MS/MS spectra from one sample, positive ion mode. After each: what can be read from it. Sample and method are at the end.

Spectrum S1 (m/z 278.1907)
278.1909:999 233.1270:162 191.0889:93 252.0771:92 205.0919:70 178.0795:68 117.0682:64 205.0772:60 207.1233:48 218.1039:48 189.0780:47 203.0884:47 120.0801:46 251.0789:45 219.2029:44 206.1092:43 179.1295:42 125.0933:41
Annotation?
The ion is C20H24N+. A better scan would help confirm this. It comes off at 4.1 min.

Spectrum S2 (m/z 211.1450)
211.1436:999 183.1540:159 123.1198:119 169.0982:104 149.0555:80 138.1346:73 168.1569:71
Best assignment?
The ion is C11H19N2O2+. A better scan would help confirm this. It comes off at 4.1 min.

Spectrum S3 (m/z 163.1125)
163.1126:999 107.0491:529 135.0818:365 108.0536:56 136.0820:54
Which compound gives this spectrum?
Ion C11H15O+, likely [M+H]+ of C11H14O; structure open. (p = 0.84). It comes off at 4.2 min.
Peak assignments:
m/z 107.0491 C7H7O+ (loss of C4H8)
m/z 135.0818 C9H11O+ (loss of C2H4)
m/z 163.1126 precursor

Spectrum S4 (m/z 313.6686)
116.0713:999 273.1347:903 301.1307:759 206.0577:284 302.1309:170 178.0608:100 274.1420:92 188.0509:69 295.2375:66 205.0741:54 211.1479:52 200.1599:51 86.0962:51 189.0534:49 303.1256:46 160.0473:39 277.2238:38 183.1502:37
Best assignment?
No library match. Formula: undetermined. Fragments with one fitting formula: 86.0962 C5H12N+. It comes off at 4.2 min.

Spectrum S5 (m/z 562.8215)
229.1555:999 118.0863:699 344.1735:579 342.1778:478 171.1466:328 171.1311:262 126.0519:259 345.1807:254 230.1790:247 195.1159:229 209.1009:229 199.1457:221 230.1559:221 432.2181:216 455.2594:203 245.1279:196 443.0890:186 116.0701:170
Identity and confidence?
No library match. Formula: undetermined. Fragments with one fitting formula: 118.0863 C5H12NO2+, 116.0701 C5H10NO2+. It comes off at 4.2 min.

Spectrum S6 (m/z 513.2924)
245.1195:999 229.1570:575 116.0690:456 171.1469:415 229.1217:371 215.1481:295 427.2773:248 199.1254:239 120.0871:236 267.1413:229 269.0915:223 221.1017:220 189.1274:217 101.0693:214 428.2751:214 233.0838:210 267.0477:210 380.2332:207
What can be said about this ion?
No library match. Formula: undetermined. Fragments with one fitting formula: 116.0690 C5H10NO2+, 101.0693 C4H9N2O+. It comes off at 4.2 min.

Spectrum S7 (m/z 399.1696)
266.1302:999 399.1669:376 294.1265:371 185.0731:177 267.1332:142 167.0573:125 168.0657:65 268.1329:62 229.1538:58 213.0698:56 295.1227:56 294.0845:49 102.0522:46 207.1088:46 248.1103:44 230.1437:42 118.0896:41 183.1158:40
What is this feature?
Ion C20H23N4O5+, likely [M+H]+ of C20H22N4O5; structure open. A better scan would help confirm this. (p = 0.76). It comes off at 4.3 min.
Peak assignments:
m/z 168.0657 C8H10NO3+
m/z 183.1158 C14H15+
m/z 207.1088 C6H15N4O4+ (loss of C14H8O)
m/z 213.0698 C17H9+ (loss of C3H14N4O5)
m/z 266.1302 C16H16N3O+ (loss of C4H7NO4)
m/z 268.1329 C17H18NO2+ (loss of C3H5N3O3)
m/z 294.0845 C16H12N3O3+ (loss of C4H11NO2)
m/z 294.1265 C17H16N3O2+ (loss of C3H7NO3)
m/z 399.1669 precursor
Possible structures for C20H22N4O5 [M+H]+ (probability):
0.16 CC(C)C(NC(=O)c1cc2c(cn1)[nH]c1ccccc12)C(=O)NC(CO)C(=O)O (in silico)
0.84 something else

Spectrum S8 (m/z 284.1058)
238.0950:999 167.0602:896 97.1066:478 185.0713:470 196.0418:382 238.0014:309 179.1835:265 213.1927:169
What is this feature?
Ion C15H14N3O3+, likely [M+H]+ of C15H13N3O3; structure open. A better scan would help confirm this. (p = 0.80). It comes off at 4.3 min.
Peak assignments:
m/z 167.0602 C11H7N2+ (loss of C4H7NO3)
m/z 185.0713 C11H9N2O+ (loss of C4H5NO2)
m/z 238.0950 C14H12N3O+ (loss of CH2O2)
Possible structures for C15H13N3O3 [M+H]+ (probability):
0.19 2-(9H-pyrido[3,4-b]indole-3-carbonylamino)propanoic acid, CC(NC(=O)c1cc2c(cn1)[nH]c1ccccc12)C(=O)O
0.81 something else

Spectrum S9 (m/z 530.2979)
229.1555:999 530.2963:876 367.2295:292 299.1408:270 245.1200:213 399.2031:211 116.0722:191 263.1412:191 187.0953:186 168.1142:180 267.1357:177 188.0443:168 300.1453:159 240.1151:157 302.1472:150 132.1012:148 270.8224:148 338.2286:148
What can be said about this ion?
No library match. Formula: undetermined. Fragments with one fitting formula: 116.0722 C5H10NO2+. It comes off at 4.3 min.

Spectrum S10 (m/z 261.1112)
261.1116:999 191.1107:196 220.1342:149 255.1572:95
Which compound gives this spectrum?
Ion formula probably C15H17O4+. A better scan would help confirm this. It comes off at 4.3 min.

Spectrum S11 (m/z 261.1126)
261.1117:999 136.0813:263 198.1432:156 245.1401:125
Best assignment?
Ion formula probably C15H17O4+. A better scan would help confirm this. It comes off at 4.4 min.

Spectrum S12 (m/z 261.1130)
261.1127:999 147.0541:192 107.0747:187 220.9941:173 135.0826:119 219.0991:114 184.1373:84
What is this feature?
Ion formula probably C15H17O4+. A better scan would help confirm this. It comes off at 4.4 min.

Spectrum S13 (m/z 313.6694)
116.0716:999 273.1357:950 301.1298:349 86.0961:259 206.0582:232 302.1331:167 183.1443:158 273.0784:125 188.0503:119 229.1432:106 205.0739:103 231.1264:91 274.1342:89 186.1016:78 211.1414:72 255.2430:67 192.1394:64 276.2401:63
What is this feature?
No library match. Formula: undetermined. Fragments with one fitting formula: 86.0961 C5H12N+. It comes off at 4.4 min.

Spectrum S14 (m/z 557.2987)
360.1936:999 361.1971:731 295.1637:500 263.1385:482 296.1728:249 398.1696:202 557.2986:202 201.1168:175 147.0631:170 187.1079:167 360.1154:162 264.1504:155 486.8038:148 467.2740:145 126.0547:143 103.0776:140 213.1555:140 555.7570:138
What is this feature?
Ion formula probably C29H41N4O7+. A better scan would help confirm this. (p = 0.73). It comes off at 4.6 min.
Peak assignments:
m/z 126.0547 C6H8NO2+
m/z 187.1079 C8H15N2O3+
m/z 263.1385 C14H19N2O3+
m/z 264.1504 C17H18N3+
m/z 360.1154 C17H18N3O6+ (loss of C12H23NO)
m/z 398.1696 C21H24N3O5+ (loss of C8H17NO2)
m/z 557.2986 precursor

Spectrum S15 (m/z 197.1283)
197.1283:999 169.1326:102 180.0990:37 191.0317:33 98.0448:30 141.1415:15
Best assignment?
Ion C10H17N2O2+, likely [M+H]+ of C10H16N2O2; structure open. It comes off at 4.9 min.

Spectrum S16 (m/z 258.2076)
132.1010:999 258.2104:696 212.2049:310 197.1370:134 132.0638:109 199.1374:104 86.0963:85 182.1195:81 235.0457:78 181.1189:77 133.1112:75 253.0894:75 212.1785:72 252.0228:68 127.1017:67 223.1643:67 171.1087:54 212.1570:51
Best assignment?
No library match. Formula: undetermined. Fragments with one fitting formula: 132.0638 C5H10NO3+, 86.0963 C5H12N+. It comes off at 5.0 min.

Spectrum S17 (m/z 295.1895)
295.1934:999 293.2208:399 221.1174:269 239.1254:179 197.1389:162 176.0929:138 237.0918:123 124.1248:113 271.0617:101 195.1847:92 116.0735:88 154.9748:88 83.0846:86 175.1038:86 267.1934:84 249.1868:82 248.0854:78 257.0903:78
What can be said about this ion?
The ion is C17H27O4+. A better scan would help confirm this. It comes off at 5.1 min.

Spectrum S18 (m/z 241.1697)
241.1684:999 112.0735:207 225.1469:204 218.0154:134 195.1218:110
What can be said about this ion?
Ion formula probably C16H21N2+. It comes off at 5.1 min.

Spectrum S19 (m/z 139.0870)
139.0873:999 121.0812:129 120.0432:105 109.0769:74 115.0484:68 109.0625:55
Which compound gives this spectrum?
Ion formula probably C7H11N2O+. A better scan would help confirm this. It comes off at 5.3 min.

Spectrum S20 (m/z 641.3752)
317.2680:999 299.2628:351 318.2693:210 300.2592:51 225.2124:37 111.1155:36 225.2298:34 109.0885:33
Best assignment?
Ion C30H57O14+, likely [M+H]+ of C30H56O14; structure open. Class: Glycerolipids. (p = 0.93). It comes off at 5.4 min.
Peak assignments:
m/z 317.2680 C18H37O4+

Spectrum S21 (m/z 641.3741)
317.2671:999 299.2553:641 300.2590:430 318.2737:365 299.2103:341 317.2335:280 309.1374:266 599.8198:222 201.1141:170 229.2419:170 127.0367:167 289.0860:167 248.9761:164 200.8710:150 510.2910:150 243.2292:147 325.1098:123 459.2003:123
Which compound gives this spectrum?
Ion C30H57O14+, likely [M+H]+ of C30H56O14; structure open. Class: Glycerolipids. A better scan would help confirm this. (p = 0.91). It comes off at 5.5 min.
Peak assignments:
m/z 201.1141 C10H17O4+
m/z 243.2292 C15H31O2+
m/z 289.0860 C19H13O3+
m/z 299.2553 C18H35O3+
m/z 317.2335 C17H33O5+
m/z 317.2671 C18H37O4+

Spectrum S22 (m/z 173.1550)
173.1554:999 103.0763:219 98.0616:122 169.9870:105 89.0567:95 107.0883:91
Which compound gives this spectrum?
Ion formula probably C10H21O2+. A better scan would help confirm this. It comes off at 5.5 min.

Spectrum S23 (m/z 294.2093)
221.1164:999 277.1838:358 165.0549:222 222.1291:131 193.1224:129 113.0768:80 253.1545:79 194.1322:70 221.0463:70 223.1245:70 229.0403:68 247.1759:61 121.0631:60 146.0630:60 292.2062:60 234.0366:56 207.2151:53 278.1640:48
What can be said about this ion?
The ion is C17H28NO3+. A better scan would help confirm this. (p = 0.95). It comes off at 5.7 min.
Peak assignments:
m/z 121.0631 C8H9O+ (loss of C9H19NO2)
m/z 165.0549 C9H9O3+ (loss of C8H19N)
m/z 193.1224 C12H17O2+ (loss of C5H11NO)
m/z 221.1164 C13H17O3+ (loss of C4H11N)

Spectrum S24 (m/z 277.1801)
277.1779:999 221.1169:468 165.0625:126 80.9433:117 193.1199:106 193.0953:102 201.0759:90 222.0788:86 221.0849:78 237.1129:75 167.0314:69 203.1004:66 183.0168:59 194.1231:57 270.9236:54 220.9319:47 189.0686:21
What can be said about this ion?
Ion formula probably C17H25O3+. A better scan would help confirm this. It comes off at 5.7 min.

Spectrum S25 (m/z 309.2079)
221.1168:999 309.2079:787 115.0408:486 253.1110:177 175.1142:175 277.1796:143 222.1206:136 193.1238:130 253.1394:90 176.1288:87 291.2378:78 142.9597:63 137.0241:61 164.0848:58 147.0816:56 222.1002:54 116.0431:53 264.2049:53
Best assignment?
Ion formula probably C18H29O4+. A better scan would help confirm this. (p = 0.77). It comes off at 5.9 min.
Peak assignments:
m/z 137.0241 C7H5O3+ (loss of C11H24O)
m/z 147.0816 C10H11O+ (loss of C8H18O3)
m/z 193.1238 C12H17O2+ (loss of C6H12O2)
m/z 221.1168 C13H17O3+ (loss of C5H12O)
m/z 277.1796 C17H25O3+ (loss of CH4O)
m/z 309.2079 precursor

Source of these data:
Source: Staphylococcus hominis
Acquired on: maXis
Medium: Tryptic Soy Broth
Material: bacterial culture supernatant extract
Extract: methanol
Setting: healthy human skin isolate
Dataset: Staphylococcus healthy skin isolates
Repository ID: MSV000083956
